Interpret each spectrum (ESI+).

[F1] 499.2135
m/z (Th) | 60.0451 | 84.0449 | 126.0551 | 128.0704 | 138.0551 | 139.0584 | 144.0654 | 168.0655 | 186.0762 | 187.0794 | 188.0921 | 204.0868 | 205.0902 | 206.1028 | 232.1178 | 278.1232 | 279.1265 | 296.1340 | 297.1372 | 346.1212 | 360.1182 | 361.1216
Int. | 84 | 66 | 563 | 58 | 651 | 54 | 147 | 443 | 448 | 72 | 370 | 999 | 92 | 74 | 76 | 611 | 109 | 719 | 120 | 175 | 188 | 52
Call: Small ions: 144.0654 C6H10NO3+, 138.0551 C7H8NO2+, 126.0551 C6H8NO2+, 84.0449 C4H6NO+, 60.0451 C2H6NO+. Observed at 371 s.

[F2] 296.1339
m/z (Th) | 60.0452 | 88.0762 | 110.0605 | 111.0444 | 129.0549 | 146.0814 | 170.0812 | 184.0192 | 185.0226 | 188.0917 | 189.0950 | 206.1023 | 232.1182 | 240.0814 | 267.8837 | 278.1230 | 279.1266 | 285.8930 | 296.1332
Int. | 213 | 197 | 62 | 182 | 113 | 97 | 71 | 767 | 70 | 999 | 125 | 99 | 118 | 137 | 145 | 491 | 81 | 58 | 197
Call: Best ion formula, uncertain: C11H22NO8+. Confidence 0.73. Observed at 370 s.
Peak formulas, by exact mass: 60.0452 C2H6NO+ | 88.0762 C4H10NO+ | 110.0605 C6H8NO+ | 111.0444 C6H7O2+ | 129.0549 C6H9O3+ | 146.0814 C6H12NO3+ | 170.0812 C8H12NO3+ | 188.0917 C8H14NO4+ | 206.1023 C8H16NO5+ | 232.1182 C10H18NO5+ | 278.1230 C11H20NO7+ | 296.1332 C11H22NO8+ (precursor)

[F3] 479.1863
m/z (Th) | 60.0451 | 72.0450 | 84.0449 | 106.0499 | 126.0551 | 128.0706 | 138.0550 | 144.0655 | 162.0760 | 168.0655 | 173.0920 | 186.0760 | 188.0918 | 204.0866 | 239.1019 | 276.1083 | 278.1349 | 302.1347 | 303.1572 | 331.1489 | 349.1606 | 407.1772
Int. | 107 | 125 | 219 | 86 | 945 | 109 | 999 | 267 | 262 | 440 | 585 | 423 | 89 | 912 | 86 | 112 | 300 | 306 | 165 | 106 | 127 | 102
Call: Small ions: 173.0920 C7H13N2O3+, 144.0655 C6H10NO3+, 126.0551 C6H8NO2+, 106.0499 C3H8NO3+, 84.0449 C4H6NO+, 72.0450 C3H6NO+, 60.0451 C2H6NO+. Commonly read as 84.0449 (glutamate or glutamine fragment), though other structures fit. Observed at 367 s.

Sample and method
Source: Clostridium difficile
Instrument: UHPLC dionex 3000- qExactive Focus
Study design: Peptidoglycan muropeptide composition of Clostridium difficile 630Δerm and N-deacetylase mutants (pgdA, pgdB, csfV/pdaV, double and triple) was compared. The aim was to identify which enzymes N-deacetylate peptidoglycan, including complemented strains.
Sample metadata: material: peptidoglycan muropeptides from vegetative cells; strain: 630Δerm; time: 6 h exponential growth; medium: sporulation medium
Title: 2020 LCMS CdifficilePGs deacetylation
Keywords: N-deacetylase, Lysozyme, peptidoglycan
